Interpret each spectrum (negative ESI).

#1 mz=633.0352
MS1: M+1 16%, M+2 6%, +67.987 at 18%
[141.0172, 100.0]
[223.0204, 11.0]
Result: Probably not a sample metabolite as such: salt cluster ion, C16H24O16Na7-. RT = 9.3 min CE 77.

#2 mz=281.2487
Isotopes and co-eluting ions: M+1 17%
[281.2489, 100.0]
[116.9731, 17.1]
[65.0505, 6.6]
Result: Composition C18H33O2-; not identified further. A better scan would help confirm this. RT = 9.3 min CE 77.

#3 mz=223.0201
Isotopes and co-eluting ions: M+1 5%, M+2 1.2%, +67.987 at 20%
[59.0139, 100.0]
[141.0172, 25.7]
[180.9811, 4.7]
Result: Probably not a sample metabolite as such: salt cluster ion, C6H9O6Na2-. RT = 9.3 min CE 77.

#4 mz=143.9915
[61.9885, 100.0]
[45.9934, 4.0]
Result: Probably not a sample metabolite as such: salt cluster ion, C2H3NO5Na-. A better scan would help confirm this. RT = 9.3 min CE 77.

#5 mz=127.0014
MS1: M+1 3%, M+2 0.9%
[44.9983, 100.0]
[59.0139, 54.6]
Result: Probably not a sample metabolite as such: salt cluster ion, C3H4O4Na-. RT = 9.3 min CE 77.

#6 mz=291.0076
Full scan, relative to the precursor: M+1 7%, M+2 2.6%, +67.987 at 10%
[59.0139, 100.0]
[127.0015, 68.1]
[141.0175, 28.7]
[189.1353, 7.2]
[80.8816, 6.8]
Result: Composition C7H14Cl2N2O4P-; not identified further. A better scan would help confirm this. RT = 9.3 min CE 77.

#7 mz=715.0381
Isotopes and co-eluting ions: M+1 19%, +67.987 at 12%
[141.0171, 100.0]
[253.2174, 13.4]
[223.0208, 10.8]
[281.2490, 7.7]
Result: Probably not a sample metabolite as such: salt cluster ion, C18H27O18Na8-. RT = 9.3 min CE 77.

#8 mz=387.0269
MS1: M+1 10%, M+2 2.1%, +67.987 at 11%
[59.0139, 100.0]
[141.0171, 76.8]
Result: Probably not a sample metabolite as such: salt cluster ion, C10H15O10Na4-. RT = 9.3 min CE 77.

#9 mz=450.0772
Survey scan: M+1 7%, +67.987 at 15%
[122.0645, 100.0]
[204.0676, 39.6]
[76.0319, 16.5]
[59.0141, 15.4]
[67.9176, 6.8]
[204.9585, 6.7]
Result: Candidate ion formulas, none certain: C25H15F3NO2S- 0.17. RT = 9.3 min CE 77.

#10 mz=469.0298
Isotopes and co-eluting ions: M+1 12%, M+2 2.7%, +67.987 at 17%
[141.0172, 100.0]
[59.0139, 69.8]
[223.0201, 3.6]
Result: Probably not a sample metabolite as such: salt cluster ion, C12H18O12Na5-. RT = 9.3 min CE 77.

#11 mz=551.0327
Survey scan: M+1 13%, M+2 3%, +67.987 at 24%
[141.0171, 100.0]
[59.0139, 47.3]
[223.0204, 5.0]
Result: Probably not a sample metabolite as such: salt cluster ion, C14H21O14Na6-. RT = 9.3 min CE 77.

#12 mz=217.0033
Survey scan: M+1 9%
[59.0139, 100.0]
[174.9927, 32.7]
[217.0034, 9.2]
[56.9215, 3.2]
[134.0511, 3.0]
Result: Candidate ion formulas, none certain: C4H11O6P2- 0.34. Neutral losses: C2H2O to 174.9927. RT = 9.3 min CE 77.

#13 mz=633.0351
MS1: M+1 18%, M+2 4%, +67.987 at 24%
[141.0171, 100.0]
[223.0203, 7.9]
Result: Probably not a sample metabolite as such: salt cluster ion, C16H24O16Na7-. A better scan would help confirm this. RT = 9.3 min CE 77.

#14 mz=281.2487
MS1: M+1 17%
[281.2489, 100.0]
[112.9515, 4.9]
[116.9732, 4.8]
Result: Composition C18H33O2-; not identified further. A better scan would help confirm this. RT = 9.3 min CE 77.

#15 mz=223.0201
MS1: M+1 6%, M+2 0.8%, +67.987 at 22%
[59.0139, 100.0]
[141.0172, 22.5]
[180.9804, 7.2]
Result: Probably not a sample metabolite as such: salt cluster ion, C6H9O6Na2-. RT = 9.4 min CE 77.

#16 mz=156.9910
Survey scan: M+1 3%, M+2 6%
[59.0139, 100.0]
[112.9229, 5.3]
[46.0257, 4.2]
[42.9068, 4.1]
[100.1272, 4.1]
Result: Neutral losses: H3PO4 to 59.0139. RT = 9.4 min CE 77.

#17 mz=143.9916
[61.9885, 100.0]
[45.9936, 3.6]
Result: Probably not a sample metabolite as such: salt cluster ion, C2H3NO5Na-. A better scan would help confirm this. RT = 9.4 min CE 77.

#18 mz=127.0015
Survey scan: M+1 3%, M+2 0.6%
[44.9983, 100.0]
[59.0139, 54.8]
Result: Probably not a sample metabolite as such: salt cluster ion, C3H4O4Na-. RT = 9.4 min CE 77.

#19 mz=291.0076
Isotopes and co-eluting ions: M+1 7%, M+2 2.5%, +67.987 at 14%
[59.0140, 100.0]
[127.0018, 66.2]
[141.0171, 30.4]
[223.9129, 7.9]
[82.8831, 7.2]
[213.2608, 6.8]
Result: Composition C7H14Cl2N2O4P-; not identified further. A better scan would help confirm this. RT = 9.4 min CE 77.

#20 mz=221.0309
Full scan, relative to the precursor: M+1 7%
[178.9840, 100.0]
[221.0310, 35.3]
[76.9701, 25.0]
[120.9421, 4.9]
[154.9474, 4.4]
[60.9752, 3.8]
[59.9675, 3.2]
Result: Reads as inorganic or metal-containing ion. RT = 9.4 min CE 77.

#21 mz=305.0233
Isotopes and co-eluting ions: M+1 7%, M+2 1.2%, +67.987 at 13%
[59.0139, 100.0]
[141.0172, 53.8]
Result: Probably not a sample metabolite as such: salt cluster ion, C8H12O8Na3-. RT = 9.4 min CE 77.

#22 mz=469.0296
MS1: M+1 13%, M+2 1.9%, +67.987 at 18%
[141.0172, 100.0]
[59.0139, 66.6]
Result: Probably not a sample metabolite as such: salt cluster ion, C12H18O12Na5-. RT = 9.4 min CE 77.

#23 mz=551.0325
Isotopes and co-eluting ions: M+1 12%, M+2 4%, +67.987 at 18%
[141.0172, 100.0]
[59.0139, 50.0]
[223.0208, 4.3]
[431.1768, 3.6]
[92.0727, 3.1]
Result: Probably not a sample metabolite as such: salt cluster ion, C14H21O14Na6-. RT = 9.4 min CE 77.

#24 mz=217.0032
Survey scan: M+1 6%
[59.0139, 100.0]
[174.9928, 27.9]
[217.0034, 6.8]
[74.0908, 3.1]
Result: Candidate ion formulas, none certain: C4H11O6P2- 0.22. Neutral losses: C2H2O to 174.9928. RT = 9.4 min CE 77.

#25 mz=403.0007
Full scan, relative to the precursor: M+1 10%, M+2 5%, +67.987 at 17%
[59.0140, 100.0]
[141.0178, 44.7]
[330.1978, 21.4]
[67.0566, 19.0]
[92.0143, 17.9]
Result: Probably not a sample metabolite as such: salt cluster ion, C10H15O10Na3K-. A better scan would help confirm this. RT = 9.4 min CE 77.

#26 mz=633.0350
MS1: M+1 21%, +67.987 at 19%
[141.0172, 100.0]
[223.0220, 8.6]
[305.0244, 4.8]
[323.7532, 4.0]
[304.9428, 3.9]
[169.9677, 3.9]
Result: Probably not a sample metabolite as such: salt cluster ion, C16H24O16Na7-. RT = 9.4 min CE 77.

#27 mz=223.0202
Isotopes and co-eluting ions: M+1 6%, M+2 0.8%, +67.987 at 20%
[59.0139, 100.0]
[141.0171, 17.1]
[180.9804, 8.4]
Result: Probably not a sample metabolite as such: salt cluster ion, C6H9O6Na2-. RT = 9.4 min CE 77.

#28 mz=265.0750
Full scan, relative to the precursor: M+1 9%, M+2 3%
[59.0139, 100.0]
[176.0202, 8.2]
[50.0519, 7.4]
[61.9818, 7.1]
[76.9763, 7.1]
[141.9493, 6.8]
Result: Ion formula probably C10H17O6S-. A better scan would help confirm this. RT = 9.4 min CE 77.
Peak formulas, by exact mass: 59.0139: C2H3O2-

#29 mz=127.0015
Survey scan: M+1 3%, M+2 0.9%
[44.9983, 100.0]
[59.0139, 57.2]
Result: Probably not a sample metabolite as such: salt cluster ion, C3H4O4Na-. A better scan would help confirm this. RT = 9.4 min CE 77.

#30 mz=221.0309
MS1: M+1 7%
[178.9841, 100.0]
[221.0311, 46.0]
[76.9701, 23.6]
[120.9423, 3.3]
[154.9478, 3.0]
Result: Reads as inorganic or metal-containing ion. RT = 9.4 min CE 77.

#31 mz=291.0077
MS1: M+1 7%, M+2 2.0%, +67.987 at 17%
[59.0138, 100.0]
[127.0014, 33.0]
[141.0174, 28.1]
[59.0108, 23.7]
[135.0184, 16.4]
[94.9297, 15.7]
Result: Composition C7H14Cl2N2O4P-; not identified further. A better scan would help confirm this. Much of the strong signal is not assigned to this ion. RT = 9.4 min CE 77.

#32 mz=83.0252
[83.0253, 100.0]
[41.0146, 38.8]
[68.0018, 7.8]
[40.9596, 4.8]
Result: C3H3N2O-; most likely C3H4N2O as [M-H]-. No structure assigned. RT = 9.4 min CE 77.
Peak formulas, by exact mass: 83.0253: C3H3N2O- (precursor) | 68.0018: C2N2O-•
Ranked candidates for C3H4N2O [M-H]-: 1,3-Dihydroimidazol-2-one, O=c1[nH]cc[nH]1 (0.28) | Cyanoacetamide, N#CCC(N)=O (0.04) | not listed (0.68)

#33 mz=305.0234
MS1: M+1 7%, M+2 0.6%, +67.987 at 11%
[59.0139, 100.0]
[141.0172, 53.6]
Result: Probably not a sample metabolite as such: salt cluster ion, C8H12O8Na3-. A better scan would help confirm this. RT = 9.4 min CE 77.

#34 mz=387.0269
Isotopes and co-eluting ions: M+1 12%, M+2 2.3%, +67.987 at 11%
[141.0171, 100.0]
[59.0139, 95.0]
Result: Probably not a sample metabolite as such: salt cluster ion, C10H15O10Na4-. RT = 9.4 min CE 77.

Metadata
Acquired on: Thermo Orbitrap Exploris 240
Run type: pooled QC
This injection: material: Bacterial cells
Dataset: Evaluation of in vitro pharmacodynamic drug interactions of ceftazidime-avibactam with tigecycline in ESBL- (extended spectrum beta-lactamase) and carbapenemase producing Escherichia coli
